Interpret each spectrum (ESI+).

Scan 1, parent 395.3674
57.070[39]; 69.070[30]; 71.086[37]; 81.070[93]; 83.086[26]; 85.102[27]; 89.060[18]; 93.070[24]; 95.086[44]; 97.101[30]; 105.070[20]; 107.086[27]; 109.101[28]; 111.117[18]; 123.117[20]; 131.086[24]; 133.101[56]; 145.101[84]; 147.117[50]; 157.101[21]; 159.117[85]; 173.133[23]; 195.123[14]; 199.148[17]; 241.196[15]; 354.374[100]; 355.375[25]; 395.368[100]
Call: Best ion formula, uncertain: C29H47+. RT = 6.4 min.
Peaks: m/z 395.368 precursor; m/z 241.196 C18H25+ (loss of C11H22); m/z 199.148 C15H19+ (loss of C14H28); m/z 173.133 C13H17+; m/z 159.117 C12H15+; m/z 157.101 C12H13+; m/z 147.117 C11H15+; m/z 145.101 C11H13+; m/z 133.101 C10H13+; m/z 131.086 C10H11+; m/z 123.117 C9H15+; m/z 111.117 C8H15+; m/z 109.101 C8H13+; m/z 107.086 C8H11+; m/z 105.070 C8H9+; m/z 97.101 C7H13+; m/z 95.086 C7H11+; m/z 93.070 C7H9+; m/z 85.102 C6H13+; m/z 83.086 C6H11+; m/z 81.070 C6H9+; m/z 71.086 C5H11+; m/z 69.070 C5H9+; m/z 57.070 C4H9+

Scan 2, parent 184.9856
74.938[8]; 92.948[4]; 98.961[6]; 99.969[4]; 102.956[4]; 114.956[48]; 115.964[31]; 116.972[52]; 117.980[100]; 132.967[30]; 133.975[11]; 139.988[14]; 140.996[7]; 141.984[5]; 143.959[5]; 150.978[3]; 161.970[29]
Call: Likely inorganic or metal-containing ion. RT = 6.4 min

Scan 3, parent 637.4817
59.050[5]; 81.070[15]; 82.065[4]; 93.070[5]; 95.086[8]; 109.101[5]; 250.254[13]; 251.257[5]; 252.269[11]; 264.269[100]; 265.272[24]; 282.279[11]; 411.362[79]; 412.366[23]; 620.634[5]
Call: By mass alone: 109.101 C8H13+, 95.086 C7H11+, 81.070 C6H9+, 59.050 C3H7O+. No formula scored well. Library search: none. RT = 6.4 min

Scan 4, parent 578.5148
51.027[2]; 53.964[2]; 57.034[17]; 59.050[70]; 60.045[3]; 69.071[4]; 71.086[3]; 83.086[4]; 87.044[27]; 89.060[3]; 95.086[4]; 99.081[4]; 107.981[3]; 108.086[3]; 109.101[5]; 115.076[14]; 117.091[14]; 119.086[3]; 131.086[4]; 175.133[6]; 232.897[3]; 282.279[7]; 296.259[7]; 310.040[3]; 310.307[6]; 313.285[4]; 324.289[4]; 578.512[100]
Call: Best ion formula, uncertain: C34H69NNaO4+. Another ion of the same compound would help confirm this. RT = 6.4 min.
Peaks: m/z 578.512 precursor; m/z 296.259 C18H34NO2+; m/z 282.279 C18H36NO+; m/z 175.133 C9H19O3+; m/z 131.086 C10H11+; m/z 119.086 C9H11+; m/z 117.091 C6H13O2+; m/z 115.076 C6H11O2+; m/z 109.101 C8H13+; m/z 99.081 C6H11O+; m/z 95.086 C7H11+; m/z 87.044 C4H7O2+; m/z 83.086 C6H11+; m/z 71.086 C5H11+; m/z 69.071 C5H9+; m/z 60.045 C2H6NO+; m/z 59.050 C3H7O+; m/z 57.034 C3H5O+

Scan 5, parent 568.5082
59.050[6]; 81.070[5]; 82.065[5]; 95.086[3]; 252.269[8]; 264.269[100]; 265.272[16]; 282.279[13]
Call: A weak lead: Cer 38:5;O2, C38H67NO3, [M+H-H2O]+. RT = 6.4 min.
Peaks: m/z 282.279 C18H36NO+; m/z 264.269 C18H34N+; m/z 252.269 C17H34N+; m/z 82.065 C5H8N+; m/z 81.070 C6H9+; m/z 59.050 C3H7O+

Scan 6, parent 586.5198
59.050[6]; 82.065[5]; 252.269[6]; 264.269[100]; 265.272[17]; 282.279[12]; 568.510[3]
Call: A weak lead: Cer 38:5;O2, C38H67NO3, [M+H]+. RT = 6.4 min.
Peaks: m/z 282.279 C18H36NO+; m/z 264.269 C18H34N+; m/z 252.269 C17H34N+; m/z 82.065 C5H8N+; m/z 59.050 C3H7O+

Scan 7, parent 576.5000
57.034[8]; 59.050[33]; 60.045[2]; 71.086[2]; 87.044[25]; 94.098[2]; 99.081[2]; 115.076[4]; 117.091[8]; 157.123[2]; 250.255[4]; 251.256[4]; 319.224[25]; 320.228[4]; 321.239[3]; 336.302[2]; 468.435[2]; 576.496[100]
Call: A weak lead: Cer 34:1;O3, C34H67NO4, [M+Na]+. Another ion of the same compound would help confirm this. RT = 6.4 min.
Peaks: m/z 576.496 precursor; m/z 321.239 C18H34NaO3+; m/z 319.224 C18H32NaO3+; m/z 250.255 C17H32N+; m/z 157.123 C9H17O2+; m/z 117.091 C6H13O2+; m/z 115.076 C6H11O2+; m/z 99.081 C6H11O+; m/z 87.044 C4H7O2+; m/z 71.086 C5H11+; m/z 60.045 C2H6NO+; m/z 59.050 C3H7O+; m/z 57.034 C3H5O+

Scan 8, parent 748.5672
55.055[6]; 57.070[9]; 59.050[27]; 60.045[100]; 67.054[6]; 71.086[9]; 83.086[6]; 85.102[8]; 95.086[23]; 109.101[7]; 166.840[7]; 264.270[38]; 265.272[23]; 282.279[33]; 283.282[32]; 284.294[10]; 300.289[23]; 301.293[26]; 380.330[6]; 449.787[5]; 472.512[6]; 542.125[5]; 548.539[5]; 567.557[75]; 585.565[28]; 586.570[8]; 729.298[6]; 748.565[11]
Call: A weak lead: HexCer 36:2;O2, C42H79NO8, [M+Na]+. Another ion of the same compound would help confirm this. RT = 6.4 min.
Peaks: m/z 748.565 precursor; m/z 585.565 C40H73O2+ (loss of C2H6NNaO6); m/z 300.289 C18H38NO2+; m/z 284.294 C18H38NO+; m/z 282.279 C18H36NO+; m/z 264.270 C18H34N+; m/z 109.101 C8H13+; m/z 95.086 C7H11+; m/z 85.102 C6H13+; m/z 83.086 C6H11+; m/z 71.086 C5H11+; m/z 67.054 C5H7+; m/z 60.045 C2H6NO+; m/z 59.050 C3H7O+; m/z 57.070 C4H9+; m/z 55.055 C4H7+

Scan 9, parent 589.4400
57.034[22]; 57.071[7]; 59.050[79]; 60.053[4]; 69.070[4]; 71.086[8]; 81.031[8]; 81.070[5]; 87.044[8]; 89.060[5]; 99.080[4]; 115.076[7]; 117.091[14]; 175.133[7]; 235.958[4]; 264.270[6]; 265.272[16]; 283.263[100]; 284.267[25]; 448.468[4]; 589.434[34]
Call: Best ion formula, uncertain: C38H62KO2+. Another ion of the same compound would help confirm this. RT = 6.4 min.
Peaks: m/z 589.434 precursor; m/z 283.263 C18H35O2+; m/z 117.091 C6H13O2+; m/z 115.076 C6H11O2+; m/z 99.080 C6H11O+; m/z 87.044 C4H7O2+; m/z 81.070 C6H9+; m/z 71.086 C5H11+; m/z 69.070 C5H9+; m/z 59.050 C3H7O+; m/z 57.071 C4H9+; m/z 57.034 C3H5O+

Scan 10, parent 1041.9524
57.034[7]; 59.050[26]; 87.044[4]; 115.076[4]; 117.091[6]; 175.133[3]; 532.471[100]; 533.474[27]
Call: Composition C64H126N2NaO6+; not identified further. Another ion of the same compound would help confirm this. Some main peaks are unassigned, so the spectrum may be mixed. RT = 6.5 min

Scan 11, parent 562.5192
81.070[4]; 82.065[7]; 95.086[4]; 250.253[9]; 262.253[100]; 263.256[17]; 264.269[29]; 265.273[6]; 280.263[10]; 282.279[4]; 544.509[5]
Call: A weak lead: Cer 36:3;O2, C36H67NO3, [M+H]+. RT = 6.5 min.
Peaks: m/z 544.509 C36H66NO2+ (loss of H2O); m/z 280.263 C18H34NO+; m/z 264.269 C18H34N+; m/z 262.253 C18H32N+; m/z 250.253 C17H32N+; m/z 82.065 C5H8N+

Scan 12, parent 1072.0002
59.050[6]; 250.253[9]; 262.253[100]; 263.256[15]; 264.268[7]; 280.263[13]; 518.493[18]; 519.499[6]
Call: Likely the lipid Cer 34:2;O2 (C34H65NO3, [2M+H]+). Another ion of the same compound would help confirm this. RT = 6.5 min.
Peaks: m/z 518.493 C34H64NO2+; m/z 280.263 C18H34NO+; m/z 264.268 C18H34N+; m/z 262.253 C18H32N+; m/z 250.253 C17H32N+; m/z 59.050 C3H7O+

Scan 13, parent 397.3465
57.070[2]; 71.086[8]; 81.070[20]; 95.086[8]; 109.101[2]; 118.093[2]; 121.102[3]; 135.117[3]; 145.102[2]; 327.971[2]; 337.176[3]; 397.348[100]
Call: Tentatively Ergosterol, CC(C)C(C)C=CC(C)C1CCC2C3=CC=C4CC(O)CCC4(C)C3CCC21C (C28H44O, [M+H]+). Likely class: Steroids and steroid derivatives. RT = 6.5 min.
Peaks: m/z 397.348 precursor; m/z 145.102 C11H13+; m/z 135.117 C10H15+; m/z 121.102 C9H13+; m/z 109.101 C8H13+; m/z 95.086 C7H11+; m/z 81.070 C6H9+; m/z 71.086 C5H11+; m/z 57.070 C4H9+
Possible structures for C28H44O [M+H]+ (probability): Ergosterol, CC(C)C(C)C=CC(C)C1CCC2C3=CC=C4CC(O)CCC4(C)C3CCC21C (0.56); campesta-3,5-dien-7-one, CC(C)C(C)CCC(C)C1CCC2C3C(=O)C=C4C=CCCC4(C)C3CCC12C (0.20); CC(C)C(C)C(=O)CC(C)C1CCC2C3C=CC4=CCCCC4(C)C3CCC12C (0.08); CC(C)CCCC(C)C1CCC2C3CC(C=O)=C4C=CCCC4(C)C3CCC12C (0.04); not listed (0.12)

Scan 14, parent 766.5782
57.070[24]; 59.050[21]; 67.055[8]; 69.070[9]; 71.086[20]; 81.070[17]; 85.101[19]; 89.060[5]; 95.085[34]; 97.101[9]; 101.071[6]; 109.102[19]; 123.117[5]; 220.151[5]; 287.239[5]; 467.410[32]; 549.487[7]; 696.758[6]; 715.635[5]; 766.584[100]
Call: Best ion formula, uncertain: C42H81NNaO9+. This scan alone may not settle the call. RT = 6.5 min.
Peaks: m/z 766.584 precursor; m/z 287.239 C20H31O+; m/z 123.117 C9H15+; m/z 109.102 C8H13+; m/z 97.101 C7H13+; m/z 95.085 C7H11+; m/z 85.101 C6H13+; m/z 81.070 C6H9+; m/z 71.086 C5H11+; m/z 69.070 C5H9+; m/z 67.055 C5H7+; m/z 59.050 C3H7O+; m/z 57.070 C4H9+

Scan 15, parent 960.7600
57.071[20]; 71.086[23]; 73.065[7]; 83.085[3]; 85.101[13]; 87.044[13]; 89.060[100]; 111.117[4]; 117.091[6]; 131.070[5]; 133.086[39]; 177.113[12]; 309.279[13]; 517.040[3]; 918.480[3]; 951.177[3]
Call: Ion C50H106NO15+, likely [M+NH4]+ of C50H102O15; structure open. RT = 6.6 min.
Peaks: m/z 309.279 C20H37O2+; m/z 177.113 C8H17O4+; m/z 133.086 C6H13O3+; m/z 131.070 C6H11O3+; m/z 117.091 C6H13O2+; m/z 89.060 C4H9O2+; m/z 87.044 C4H7O2+; m/z 85.101 C6H13+; m/z 73.065 C4H9O+; m/z 71.086 C5H11+; m/z 57.071 C4H9+
Possible structures for C50H102O15 [M+NH4]+ (probability): CCCCCCCCCCCCCCCCCCCCCCOCCOCCOCCOCCOCCOCCOCCOCCOCCOCCOCCOCCOCCOCCO (in silico) (0.15); not listed (0.85)

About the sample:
Organism: Homo sapiens
Acquired on: Q Exactive
Study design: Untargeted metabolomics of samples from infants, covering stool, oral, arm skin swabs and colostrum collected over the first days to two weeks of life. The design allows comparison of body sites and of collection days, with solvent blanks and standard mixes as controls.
Time: day 1
Extract: ethanol-water (9:1)
Method: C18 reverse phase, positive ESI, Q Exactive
Material: feces
Keywords: SEED, untargeted metabolomics, fecal
Accession: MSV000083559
